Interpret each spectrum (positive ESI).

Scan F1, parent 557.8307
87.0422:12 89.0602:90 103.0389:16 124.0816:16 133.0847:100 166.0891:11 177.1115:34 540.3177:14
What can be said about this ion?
Low-mass fragments fit 103.0389 C4H7O3+, 89.0602 C4H9O2+. Often a marker: 89.0602 (polyethylene glycol unit); isomers are possible. Retention 4.6 min.

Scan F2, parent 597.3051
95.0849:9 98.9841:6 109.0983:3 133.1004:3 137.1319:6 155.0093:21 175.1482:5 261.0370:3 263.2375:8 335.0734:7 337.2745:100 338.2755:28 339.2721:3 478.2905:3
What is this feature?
A weak lead: LPI 18:2, C27H49O12P, [M+H]+. Estimated probability 0.66. Retention 6.7 min.
Assigned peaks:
  m/z 337.2745 C21H37O3+
  m/z 335.0734 C9H20O11P+
  m/z 263.2375 C18H31O+
  m/z 175.1482 C13H19+
  m/z 155.0093 C3H8O5P+
  m/z 137.1319 C10H17+
  m/z 98.9841 H4O4P+
  m/z 95.0849 C7H11+

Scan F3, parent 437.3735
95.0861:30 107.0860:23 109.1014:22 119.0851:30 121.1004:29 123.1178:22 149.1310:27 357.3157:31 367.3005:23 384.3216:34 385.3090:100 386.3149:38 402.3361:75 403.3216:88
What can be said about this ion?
Ranked ion formulas (unconfirmed): C26H49N2O3+, score 0.72. Top candidate: [M+H]+ of C26H48N2O3. Under C26H49N2O3+: fragment formulas: 402.3361 C26H44NO2+, 357.3157 C25H41O+, 149.1310 C11H17+, 121.1004 C9H13+, 119.0851 C9H11+, 109.1014 C8H13+, 107.0860 C8H11+, 95.0861 C7H11+. Losses from the precursor: H2O + NH3 to 402.3361. Retention 7.1 min.

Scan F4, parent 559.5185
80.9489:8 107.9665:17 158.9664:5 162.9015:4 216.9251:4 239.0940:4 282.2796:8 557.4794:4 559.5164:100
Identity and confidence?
Reads as inorganic or metal-containing ion. Estimated probability 0.65. Retention 13.0 min.

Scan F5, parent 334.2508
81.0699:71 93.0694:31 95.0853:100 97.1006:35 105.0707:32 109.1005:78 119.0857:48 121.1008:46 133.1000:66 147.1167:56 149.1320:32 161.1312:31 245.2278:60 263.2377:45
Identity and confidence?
Ranked ion formulas (unconfirmed): C24H32N+, score 0.13. Low-mass fragments fit 161.1312 C12H17+, 149.1320 C11H17+, 147.1167 C11H15+, 133.1000 C10H13+, 121.1008 C9H13+, 119.0857 C9H11+, 109.1005 C8H13+, 97.1006 C7H13+, 95.0853 C7H11+, 93.0694 C7H9+, 81.0699 C6H9+. Retention 7.3 min.

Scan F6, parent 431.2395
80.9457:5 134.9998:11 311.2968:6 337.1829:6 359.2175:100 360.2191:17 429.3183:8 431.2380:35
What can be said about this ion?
Tentative composition C23H36NaO6+. Estimated probability 0.72. Retention 7.7 min.
Assigned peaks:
  m/z 431.2380 C23H36NaO6+ precursor
  m/z 359.2175 C20H32NaO4+ (loss of C3H4O2)

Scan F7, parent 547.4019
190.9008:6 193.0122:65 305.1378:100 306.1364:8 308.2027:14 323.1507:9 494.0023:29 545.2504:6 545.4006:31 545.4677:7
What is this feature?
Tentative composition C33H55O6+. A better scan would help confirm this. Estimated probability 0.72. Retention 11.4 min.
Chance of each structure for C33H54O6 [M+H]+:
  Tris(2-ethylhexyl)trimellitate, CCCCC(CC)COC(=O)c1ccc(C(=O)OCC(CC)CCCC)c(C(=O)OCC(CC)CCCC)c1, p=0.17
  trioctyl benzene-1,2,4-tricarboxylate, CCCCCCCCOC(=O)c1ccc(C(=O)OCCCCCCCC)c(C(=O)OCCCCCCCC)c1, p=0.12
  tris(6-methylheptyl) benzene-1,2,4-tricarboxylate, CC(C)CCCCCOC(=O)c1ccc(C(=O)OCCCCCC(C)C)c(C(=O)OCCCCCC(C)C)c1, p=0.03
  trioctan-2-yl benzene-1,2,4-tricarboxylate, CCCCCCC(C)OC(=O)c1ccc(C(=O)OC(C)CCCCCC)c(C(=O)OC(C)CCCCCC)c1, p=0.03
  not listed, p=0.65
Assigned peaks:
  m/z 305.1378 C17H21O5+
  m/z 193.0122 C9H5O5+

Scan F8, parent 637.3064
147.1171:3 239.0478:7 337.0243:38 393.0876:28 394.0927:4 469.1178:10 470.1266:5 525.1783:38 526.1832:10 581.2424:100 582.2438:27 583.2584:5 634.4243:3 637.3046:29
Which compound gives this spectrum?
Tentative composition C33H51O8P2+. Estimated probability 0.58. Retention 8.8 min.
Chance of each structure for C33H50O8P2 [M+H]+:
  CC(C)(C)c1ccc(OP2(=O)OCC3(CO2)COP(=O)(Oc2ccc(C(C)(C)C)cc2C(C)(C)C)OC3)c(C(C)(C)C)c1, p=0.47
  not listed, p=0.53
Assigned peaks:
  m/z 637.3046 C33H51O8P2+ precursor
  m/z 583.2584 C29H45O8P2+ (loss of C4H6)
  m/z 581.2424 C29H43O8P2+ (loss of C4H8)
  m/z 525.1783 C25H35O8P2+
  m/z 469.1178 C21H27O8P2+
  m/z 393.0876 C15H23O8P2+

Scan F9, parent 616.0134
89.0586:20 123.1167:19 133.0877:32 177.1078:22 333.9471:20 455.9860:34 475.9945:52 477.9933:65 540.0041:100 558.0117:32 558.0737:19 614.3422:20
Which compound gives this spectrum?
Low-mass fragments fit 123.1167 C9H15+, 89.0586 C4H9O2+. Often a marker: 89.0586 (polyethylene glycol unit); isomers are possible. Retention 5.0 min.

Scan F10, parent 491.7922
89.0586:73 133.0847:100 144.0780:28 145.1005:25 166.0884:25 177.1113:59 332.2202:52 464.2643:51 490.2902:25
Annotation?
Low-mass fragments fit 145.1005 C11H13+, 89.0586 C4H9O2+. Often a marker: 89.0586 (polyethylene glycol unit); isomers are possible. Retention 4.5 min.

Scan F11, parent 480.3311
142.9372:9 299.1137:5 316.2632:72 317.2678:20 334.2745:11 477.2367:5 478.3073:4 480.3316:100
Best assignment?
Ranked ion formulas (unconfirmed): C27H46NO6+, score 0.47. Losses from the precursor: C6H10O4 to 334.2745. Retention 5.6 min.

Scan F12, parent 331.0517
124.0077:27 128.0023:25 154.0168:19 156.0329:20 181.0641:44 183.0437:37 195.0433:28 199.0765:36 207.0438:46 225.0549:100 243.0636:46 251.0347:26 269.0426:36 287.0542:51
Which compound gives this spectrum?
Likely calcium adduct ion: CaC12H19O6S+. Estimated probability 0.72. Retention 0.3 min.

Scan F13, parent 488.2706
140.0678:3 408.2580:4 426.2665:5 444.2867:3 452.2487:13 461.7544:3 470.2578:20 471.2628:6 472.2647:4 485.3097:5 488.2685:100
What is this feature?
Losses from the precursor: H2O to 470.2578, 2 H2O to 452.2487. Retention 6.0 min.

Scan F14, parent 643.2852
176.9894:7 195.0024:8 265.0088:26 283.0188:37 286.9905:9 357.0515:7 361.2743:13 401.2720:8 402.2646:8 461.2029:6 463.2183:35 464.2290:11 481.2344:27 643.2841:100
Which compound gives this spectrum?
A weak lead: LPI 20:4, C29H49O12P, [M+Na]+. Estimated probability 0.56. Retention 6.7 min.
Assigned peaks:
  m/z 643.2841 C29H49NaO12P+ precursor
  m/z 481.2344 C25H38O7P+
  m/z 464.2290 C23H38NaO6P+•
  m/z 361.2743 C23H37O3+
  m/z 286.9905 C8H9NaO8P+
  m/z 195.0024 C3H9NaO6P+

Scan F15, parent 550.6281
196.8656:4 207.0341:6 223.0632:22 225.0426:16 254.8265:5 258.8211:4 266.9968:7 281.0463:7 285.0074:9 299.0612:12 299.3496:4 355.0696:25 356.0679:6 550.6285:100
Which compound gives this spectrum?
Reads as siloxane background ion. Estimated probability 0.95. Retention 9.0 min.

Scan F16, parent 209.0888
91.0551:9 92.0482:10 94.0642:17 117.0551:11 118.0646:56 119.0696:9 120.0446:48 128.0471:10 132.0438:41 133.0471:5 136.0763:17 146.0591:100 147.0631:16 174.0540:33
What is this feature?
Low-mass fragments fit 136.0763 C8H10NO+, 117.0551 C5H9O3+, 94.0642 C6H8N+. Often a marker: 136.0763 (tyrosine immonium); isomers are possible. Retention 0.6 min.

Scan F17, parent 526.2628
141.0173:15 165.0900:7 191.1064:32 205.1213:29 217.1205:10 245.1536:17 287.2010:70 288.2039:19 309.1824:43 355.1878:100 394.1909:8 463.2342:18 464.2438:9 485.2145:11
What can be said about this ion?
Ion C26H40NO10+, likely [M+NH4]+ of C26H36O10; structure open. Retention 6.0 min.

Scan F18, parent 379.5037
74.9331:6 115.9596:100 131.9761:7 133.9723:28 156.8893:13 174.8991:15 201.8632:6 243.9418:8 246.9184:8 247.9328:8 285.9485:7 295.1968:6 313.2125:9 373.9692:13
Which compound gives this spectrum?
Reads as inorganic or metal-containing ion. Estimated probability 0.65. Retention 13.4 min.

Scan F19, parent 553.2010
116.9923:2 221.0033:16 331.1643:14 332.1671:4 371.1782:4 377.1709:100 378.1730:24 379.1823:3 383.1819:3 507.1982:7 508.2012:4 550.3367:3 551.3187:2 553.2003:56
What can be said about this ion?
Ranked ion formulas (unconfirmed): C25H33N2O12+, score 0.24. Losses from the precursor: C6H8O6 to 377.1709. Retention 6.0 min.

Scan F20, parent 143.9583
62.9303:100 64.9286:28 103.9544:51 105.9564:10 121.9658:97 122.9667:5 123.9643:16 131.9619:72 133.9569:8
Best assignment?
Reads as inorganic or metal-containing ion. Estimated probability 0.80. Retention 12.9 min.

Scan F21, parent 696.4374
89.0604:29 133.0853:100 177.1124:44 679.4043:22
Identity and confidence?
Likely HO-PEG15-OH, OCCOCCOCCOCCOCCOCCOCCOCCOCCOCCOCCOCCOCCOCCOCCO (C30H62O16, [M+NH4]+). Estimated probability 0.89. Retention 4.1 min.
Chance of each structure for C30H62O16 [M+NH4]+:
  HO-PEG15-OH, OCCOCCOCCOCCOCCOCCOCCOCCOCCOCCOCCOCCOCCOCCOCCO, p=0.89
  not listed, p=0.11
Assigned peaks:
  m/z 177.1124 C8H17O4+ (piece *CCOCCOCCOCCO)
  m/z 133.0853 C6H13O3+ (piece *CCOCCOCCO)
  m/z 89.0604 C4H9O2+ (piece *CCOCCO)

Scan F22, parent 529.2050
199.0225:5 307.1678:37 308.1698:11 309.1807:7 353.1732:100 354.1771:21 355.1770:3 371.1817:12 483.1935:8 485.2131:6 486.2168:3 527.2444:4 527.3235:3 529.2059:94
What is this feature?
Tentative composition C26H34NaO10+. This ion alone may not settle the call. Estimated probability 0.80. Retention 5.7 min.
Assigned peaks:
  m/z 529.2059 C26H34NaO10+ precursor
  m/z 485.2131 C25H34NaO8+ (loss of CO2)
  m/z 371.1817 C20H28NaO5+
  m/z 309.1807 C19H26NaO2+
  m/z 199.0225 C8H7O6+

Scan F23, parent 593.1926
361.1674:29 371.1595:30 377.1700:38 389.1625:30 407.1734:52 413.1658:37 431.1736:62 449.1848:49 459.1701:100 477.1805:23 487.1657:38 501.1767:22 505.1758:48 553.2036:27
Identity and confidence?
Ranked ion formulas (unconfirmed): C34H29N2O8+, score 0.26. Retention 6.0 min.

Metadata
Sample origin: Homo sapiens
Acquired on: maXis
Preparation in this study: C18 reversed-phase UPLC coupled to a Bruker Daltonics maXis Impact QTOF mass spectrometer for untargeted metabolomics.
Study design: Untargeted metabolomics of human fecal and plasma samples, a subset of two larger datasets, matched between the two sample types.
Sample: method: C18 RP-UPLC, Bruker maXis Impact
Title: ONR Fecal match - ONR Plasma match
